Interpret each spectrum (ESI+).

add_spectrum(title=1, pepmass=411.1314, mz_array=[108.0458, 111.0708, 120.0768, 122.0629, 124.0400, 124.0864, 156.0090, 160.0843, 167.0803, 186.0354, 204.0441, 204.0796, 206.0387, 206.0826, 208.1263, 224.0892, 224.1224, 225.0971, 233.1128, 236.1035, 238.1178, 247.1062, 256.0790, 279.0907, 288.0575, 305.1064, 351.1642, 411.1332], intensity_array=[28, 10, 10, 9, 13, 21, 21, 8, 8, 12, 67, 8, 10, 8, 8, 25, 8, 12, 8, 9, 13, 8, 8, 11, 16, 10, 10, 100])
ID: Tentative composition C17H23N4O6S+. A better scan would help confirm this. Retention time: 1.5 min.
Chance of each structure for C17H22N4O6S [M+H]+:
- Cc1cc(C)nc(NS(=O)(=O)c2ccc(NC3OCC(O)C(O)C3O)cc2)n1 (in silico), p=10%
- something else, p=90%
Annotated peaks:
- 411.1332 C17H23N4O6S+ (precursor)
- 305.1064 C14H17N4O2S+
- 279.0907 C12H15N4O2S+
- 256.0790 C15H14NOS+
- 238.1178 C11H16N3O3+
- 236.1035 C11H14N3O3+
- 233.1128 C9H17N2O5+
- 225.0971 C9H13N4O3+
- 224.1224 C13H20OS+•
- 224.0892 C9H12N4O3+•
- 206.0387 C9H8N3OS+
- 124.0864 C6H10N3+
- 124.0400 C6H6NO2+
- 122.0629 C4H12NOS+
- 120.0768 C3H10N3O2+

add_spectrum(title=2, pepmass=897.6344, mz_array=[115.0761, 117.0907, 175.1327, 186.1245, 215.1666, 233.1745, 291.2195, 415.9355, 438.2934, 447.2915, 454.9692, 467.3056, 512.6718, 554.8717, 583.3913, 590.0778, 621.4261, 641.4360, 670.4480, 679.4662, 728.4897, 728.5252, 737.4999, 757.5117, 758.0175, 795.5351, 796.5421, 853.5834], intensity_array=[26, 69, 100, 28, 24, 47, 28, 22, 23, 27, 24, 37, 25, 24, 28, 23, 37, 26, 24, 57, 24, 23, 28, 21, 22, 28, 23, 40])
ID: Low-mass fragments fit 117.0907 C6H13O2+. Retention time: 11.4 min.

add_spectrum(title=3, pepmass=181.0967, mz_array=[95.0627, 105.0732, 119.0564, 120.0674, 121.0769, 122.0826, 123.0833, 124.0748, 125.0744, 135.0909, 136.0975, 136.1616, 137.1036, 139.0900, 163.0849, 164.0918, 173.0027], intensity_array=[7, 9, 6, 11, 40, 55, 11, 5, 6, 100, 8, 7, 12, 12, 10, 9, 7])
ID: Tentative composition C9H13N2O2+. The call may need more than this one scan. Retention time: 1.9 min.

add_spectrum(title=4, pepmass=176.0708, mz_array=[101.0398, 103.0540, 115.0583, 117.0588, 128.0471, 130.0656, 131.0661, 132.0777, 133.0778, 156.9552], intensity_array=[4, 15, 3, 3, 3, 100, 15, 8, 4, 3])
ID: Mass differences fit CH2O2 to 130.0656. Low-mass fragments fit 103.0540 C8H7+. Retention time: 3.3 min.

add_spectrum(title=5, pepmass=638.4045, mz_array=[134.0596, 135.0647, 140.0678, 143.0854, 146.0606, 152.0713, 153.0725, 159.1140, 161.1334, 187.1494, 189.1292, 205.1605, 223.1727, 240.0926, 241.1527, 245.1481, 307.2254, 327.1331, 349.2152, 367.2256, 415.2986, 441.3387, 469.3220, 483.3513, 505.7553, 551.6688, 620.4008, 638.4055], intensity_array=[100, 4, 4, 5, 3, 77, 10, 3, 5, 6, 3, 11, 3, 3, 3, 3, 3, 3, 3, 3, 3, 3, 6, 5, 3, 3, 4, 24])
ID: Tentative composition C38H56NO7+. A better scan would help confirm this. Retention time: 6.5 min.
Annotated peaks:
- 638.4055 C38H56NO7+ (precursor)
- 152.0713 C8H10NO2+
- 143.0854 C11H11+
- 134.0596 C8H8NO+

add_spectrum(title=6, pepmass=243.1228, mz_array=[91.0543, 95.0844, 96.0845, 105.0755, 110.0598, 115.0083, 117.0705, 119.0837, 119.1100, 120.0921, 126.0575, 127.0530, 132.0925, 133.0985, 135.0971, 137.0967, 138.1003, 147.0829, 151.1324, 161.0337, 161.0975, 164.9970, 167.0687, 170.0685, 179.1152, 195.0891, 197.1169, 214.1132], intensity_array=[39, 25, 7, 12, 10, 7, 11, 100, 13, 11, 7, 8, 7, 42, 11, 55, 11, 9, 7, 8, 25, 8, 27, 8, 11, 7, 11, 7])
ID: Tentative composition C12H19O5+. Retention time: 3.0 min.

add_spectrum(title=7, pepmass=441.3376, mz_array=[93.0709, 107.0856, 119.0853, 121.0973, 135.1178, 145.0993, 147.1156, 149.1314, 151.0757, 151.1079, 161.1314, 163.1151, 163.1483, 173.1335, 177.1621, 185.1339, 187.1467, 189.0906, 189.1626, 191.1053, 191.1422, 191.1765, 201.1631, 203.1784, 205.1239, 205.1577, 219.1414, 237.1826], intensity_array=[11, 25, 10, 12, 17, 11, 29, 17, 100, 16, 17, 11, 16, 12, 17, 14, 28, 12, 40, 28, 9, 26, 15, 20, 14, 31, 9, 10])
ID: Tentative composition C29H45O3+. Retention time: 7.7 min.
Annotated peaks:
- 205.1577 C14H21O+
- 203.1784 C15H23+
- 201.1631 C15H21+
- 191.1422 C13H19O+
- 189.1626 C14H21+
- 189.0906 C12H13O2+
- 163.1483 C12H19+
- 161.1314 C12H17+
- 151.0757 C9H11O2+
- 149.1314 C11H17+
- 119.0853 C9H11+
- 107.0856 C8H11+

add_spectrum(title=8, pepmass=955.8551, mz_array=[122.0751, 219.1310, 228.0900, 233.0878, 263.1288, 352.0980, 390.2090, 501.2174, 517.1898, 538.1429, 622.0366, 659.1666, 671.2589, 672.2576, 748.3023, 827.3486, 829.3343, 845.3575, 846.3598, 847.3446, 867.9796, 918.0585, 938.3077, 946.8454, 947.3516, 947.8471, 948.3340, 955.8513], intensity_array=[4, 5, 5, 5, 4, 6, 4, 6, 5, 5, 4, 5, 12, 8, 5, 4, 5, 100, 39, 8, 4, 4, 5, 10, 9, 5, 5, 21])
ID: Tentative composition C57H116N2O6P+. Some main peaks are unassigned, so the spectrum may be mixed. Retention time: 3.3 min.

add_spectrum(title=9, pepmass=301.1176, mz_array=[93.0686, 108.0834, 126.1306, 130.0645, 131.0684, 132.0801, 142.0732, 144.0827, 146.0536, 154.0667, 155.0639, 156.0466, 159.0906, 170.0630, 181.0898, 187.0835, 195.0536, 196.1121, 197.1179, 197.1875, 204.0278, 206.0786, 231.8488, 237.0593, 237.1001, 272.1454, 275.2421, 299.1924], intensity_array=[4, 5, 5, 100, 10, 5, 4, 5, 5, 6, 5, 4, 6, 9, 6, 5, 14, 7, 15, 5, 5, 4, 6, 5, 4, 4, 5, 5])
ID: Likely formula C16H16N2O4 ([M+H]+, ion C16H17N2O4+). Retention time: 3.8 min.
Annotated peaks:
- 196.1121 C14H14N+
- 159.0906 C10H11N2+
- 132.0801 C9H10N+
- 130.0645 C9H8N+

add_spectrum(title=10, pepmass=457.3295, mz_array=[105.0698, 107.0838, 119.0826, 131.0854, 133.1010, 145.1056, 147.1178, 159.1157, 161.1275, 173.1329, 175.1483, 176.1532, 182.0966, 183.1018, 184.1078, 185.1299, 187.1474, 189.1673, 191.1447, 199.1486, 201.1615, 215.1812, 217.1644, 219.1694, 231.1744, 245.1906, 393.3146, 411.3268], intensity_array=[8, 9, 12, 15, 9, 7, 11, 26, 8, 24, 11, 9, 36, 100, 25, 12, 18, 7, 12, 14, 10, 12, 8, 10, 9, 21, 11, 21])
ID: Tentative composition C29H45O4+. A better scan would help confirm this. Retention time: 5.1 min.
Annotated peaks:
- 393.3146 C28H41O+ loss of CH2O2 + H2O
- 245.1906 C17H25O+
- 231.1744 C16H23O+
- 199.1486 C15H19+
- 187.1474 C14H19+
- 183.1018 C10H15O3+
- 175.1483 C13H19+
- 173.1329 C13H17+
- 159.1157 C12H15+
- 133.1010 C10H13+
- 131.0854 C10H11+
- 105.0698 C8H9+

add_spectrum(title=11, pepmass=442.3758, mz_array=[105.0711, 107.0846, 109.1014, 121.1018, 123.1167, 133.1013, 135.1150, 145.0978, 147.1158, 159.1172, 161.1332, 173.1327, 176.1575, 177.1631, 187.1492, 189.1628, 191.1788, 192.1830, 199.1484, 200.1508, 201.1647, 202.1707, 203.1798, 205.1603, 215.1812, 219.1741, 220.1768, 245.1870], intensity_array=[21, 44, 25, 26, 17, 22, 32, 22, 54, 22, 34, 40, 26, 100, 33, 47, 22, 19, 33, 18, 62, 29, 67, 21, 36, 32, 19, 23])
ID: Tentative composition C30H49O2+. What was isolated is the M+1 isotope of that ion. Retention time: 7.4 min.

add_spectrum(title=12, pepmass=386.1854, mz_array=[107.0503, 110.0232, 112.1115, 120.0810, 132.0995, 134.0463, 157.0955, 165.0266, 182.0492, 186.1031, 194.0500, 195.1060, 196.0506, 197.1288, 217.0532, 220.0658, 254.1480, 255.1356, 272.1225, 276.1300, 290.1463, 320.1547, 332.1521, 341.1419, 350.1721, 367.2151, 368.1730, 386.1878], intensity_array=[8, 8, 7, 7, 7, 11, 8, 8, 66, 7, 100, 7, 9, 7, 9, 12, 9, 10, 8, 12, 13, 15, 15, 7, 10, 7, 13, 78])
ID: Ranked ion formulas (unconfirmed): C16H28N5O4S+ (score 0.14, explains 58%). Low-mass fragments fit 134.0463 C5H4N5+, 120.0810 C8H10N+, 112.1115 C7H14N+, 110.0232 C5H4NO2+. Retention time: 3.4 min.

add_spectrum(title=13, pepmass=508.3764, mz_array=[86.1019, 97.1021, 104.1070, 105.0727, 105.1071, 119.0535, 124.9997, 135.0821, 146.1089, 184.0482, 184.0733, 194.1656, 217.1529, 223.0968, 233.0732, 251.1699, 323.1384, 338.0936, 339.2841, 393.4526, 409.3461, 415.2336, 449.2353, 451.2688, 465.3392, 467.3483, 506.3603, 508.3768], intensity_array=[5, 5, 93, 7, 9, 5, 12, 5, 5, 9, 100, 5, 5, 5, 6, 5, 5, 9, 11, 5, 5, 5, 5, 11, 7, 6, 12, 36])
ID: Likely formula C26H54NO6P ([M+H]+, ion C26H55NO6P+). Class: Glycerophospholipids. Retention time: 6.9 min.
Annotated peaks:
- 508.3768 C26H55NO6P+ (precursor)
- 467.3483 C24H52O6P+ loss of C2H3N
- 184.0733 C5H15NO4P+
- 124.9997 C2H6O4P+
- 104.1070 C5H14NO+

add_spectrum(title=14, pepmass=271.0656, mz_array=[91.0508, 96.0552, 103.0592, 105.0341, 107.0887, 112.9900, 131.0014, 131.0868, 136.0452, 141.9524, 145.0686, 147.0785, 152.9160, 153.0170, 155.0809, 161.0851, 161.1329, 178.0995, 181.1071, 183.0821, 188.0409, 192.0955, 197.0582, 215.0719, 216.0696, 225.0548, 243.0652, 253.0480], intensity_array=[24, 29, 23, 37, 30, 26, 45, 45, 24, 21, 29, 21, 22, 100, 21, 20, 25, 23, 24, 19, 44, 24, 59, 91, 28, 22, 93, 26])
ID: Low-mass fragments fit 96.0552 C4H6N3+. Retention time: 4.4 min.

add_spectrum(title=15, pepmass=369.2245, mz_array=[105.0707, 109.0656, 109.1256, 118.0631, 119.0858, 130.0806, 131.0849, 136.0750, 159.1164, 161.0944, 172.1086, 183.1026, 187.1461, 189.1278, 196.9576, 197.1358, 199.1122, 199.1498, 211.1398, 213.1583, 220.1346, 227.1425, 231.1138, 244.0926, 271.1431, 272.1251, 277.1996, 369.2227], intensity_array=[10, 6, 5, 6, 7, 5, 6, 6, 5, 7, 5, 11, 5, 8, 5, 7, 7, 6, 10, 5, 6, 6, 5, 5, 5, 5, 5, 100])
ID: Tentative composition C18H34NaO6+. Another ion of the same compound would help confirm this. Retention time: 4.6 min.

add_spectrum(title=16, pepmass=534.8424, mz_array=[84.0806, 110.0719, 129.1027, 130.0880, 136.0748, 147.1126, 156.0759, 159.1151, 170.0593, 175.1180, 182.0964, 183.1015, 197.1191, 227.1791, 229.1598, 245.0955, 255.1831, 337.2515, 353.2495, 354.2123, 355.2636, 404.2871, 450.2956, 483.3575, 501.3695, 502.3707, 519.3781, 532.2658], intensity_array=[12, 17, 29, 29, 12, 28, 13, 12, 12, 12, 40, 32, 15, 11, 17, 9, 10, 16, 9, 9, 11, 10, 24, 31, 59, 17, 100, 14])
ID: Low-mass fragments fit 147.1126 C6H15N2O2+, 84.0806 C5H10N+. Retention time: 3.9 min.

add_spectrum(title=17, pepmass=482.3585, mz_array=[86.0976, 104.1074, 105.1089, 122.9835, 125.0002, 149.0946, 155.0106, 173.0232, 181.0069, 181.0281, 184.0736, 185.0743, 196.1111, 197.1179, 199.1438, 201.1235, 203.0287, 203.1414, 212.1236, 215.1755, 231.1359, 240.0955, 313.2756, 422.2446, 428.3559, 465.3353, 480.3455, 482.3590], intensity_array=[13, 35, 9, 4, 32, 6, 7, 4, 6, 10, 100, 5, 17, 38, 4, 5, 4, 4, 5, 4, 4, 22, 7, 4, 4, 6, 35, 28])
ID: Probably LPC O-16:0, C24H52NO6P, as [M+H]+. Retention time: 6.8 min.
Annotated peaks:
- 482.3590 C24H53NO6P+ (precursor)
- 197.1179 C11H17O3+
- 184.0736 C5H15NO4P+
- 155.0106 C3H8O5P+
- 125.0002 C2H6O4P+
- 122.9835 C2H4O4P+
- 104.1074 C5H14NO+

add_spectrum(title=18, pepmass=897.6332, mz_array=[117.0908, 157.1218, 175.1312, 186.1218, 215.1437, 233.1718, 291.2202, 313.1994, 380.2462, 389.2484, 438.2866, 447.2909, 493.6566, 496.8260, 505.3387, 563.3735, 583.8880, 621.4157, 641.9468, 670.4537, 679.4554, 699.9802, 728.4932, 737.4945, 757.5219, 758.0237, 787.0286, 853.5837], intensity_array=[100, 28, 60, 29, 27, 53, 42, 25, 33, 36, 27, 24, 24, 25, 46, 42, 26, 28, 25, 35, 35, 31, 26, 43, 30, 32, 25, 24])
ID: Low-mass fragments fit 157.1218 C9H17O2+, 117.0908 C6H13O2+. Retention time: 10.7 min.

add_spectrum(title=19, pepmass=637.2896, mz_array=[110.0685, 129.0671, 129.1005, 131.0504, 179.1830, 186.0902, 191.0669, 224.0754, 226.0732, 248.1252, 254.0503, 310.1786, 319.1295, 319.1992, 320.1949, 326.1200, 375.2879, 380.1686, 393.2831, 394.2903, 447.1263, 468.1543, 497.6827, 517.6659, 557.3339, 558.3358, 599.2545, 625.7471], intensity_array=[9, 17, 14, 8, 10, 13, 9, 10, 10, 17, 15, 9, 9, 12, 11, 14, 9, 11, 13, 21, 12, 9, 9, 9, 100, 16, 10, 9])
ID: Mass differences fit SO3 to 557.3339. Retention time: 2.9 min.

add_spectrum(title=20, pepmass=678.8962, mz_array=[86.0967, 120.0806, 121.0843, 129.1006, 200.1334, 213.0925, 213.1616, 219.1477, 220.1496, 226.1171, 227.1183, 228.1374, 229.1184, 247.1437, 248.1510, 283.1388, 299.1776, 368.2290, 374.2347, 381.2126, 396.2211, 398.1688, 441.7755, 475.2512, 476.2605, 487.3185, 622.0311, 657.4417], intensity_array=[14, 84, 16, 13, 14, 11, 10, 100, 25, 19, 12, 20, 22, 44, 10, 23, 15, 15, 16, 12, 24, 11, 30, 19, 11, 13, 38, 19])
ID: Low-mass fragments fit 120.0806 C8H10N+, 86.0967 C5H12N+. Possible markers: 120.0806 (phenylalanine immonium). Retention time: 4.2 min.

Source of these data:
Organism or sample type: Mus musculus
Mass spectrometer: impact
Run details: material: caecum tissue; method: C18 RP-UHPLC, Bruker Maxis Impact, positive ESI; health: healthy; extract: methanol-water (1:1)
Study: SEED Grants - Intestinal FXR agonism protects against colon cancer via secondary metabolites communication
